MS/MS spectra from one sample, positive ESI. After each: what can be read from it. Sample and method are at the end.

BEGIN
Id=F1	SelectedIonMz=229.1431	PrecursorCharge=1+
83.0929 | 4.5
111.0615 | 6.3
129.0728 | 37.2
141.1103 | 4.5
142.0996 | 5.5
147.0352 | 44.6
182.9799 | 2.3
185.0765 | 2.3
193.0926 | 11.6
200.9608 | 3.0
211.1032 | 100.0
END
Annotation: The ion is C12H21O4+. A better scan would help confirm this. Some main peaks are unassigned, so the spectrum may be mixed. Observed at 5.6 min.

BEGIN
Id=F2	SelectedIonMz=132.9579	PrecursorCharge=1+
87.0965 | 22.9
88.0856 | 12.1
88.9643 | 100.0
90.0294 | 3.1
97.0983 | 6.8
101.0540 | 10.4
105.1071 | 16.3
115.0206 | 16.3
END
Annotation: Likely inorganic or metal-containing ion. A better scan would help confirm this. Observed at 5.6 min.

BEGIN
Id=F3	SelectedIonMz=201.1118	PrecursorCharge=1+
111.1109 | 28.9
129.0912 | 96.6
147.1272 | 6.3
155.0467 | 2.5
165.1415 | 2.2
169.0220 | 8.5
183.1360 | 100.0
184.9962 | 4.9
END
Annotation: Tentative composition C10H17O4+. A better scan would help confirm this. Some main peaks are unassigned, so the spectrum may be mixed. Observed at 5.6 min.

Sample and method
Source: Homo sapiens
Instrument: LTQ Orbitrap Velos (Thermo Scientific)
Material: maternal plasma
Data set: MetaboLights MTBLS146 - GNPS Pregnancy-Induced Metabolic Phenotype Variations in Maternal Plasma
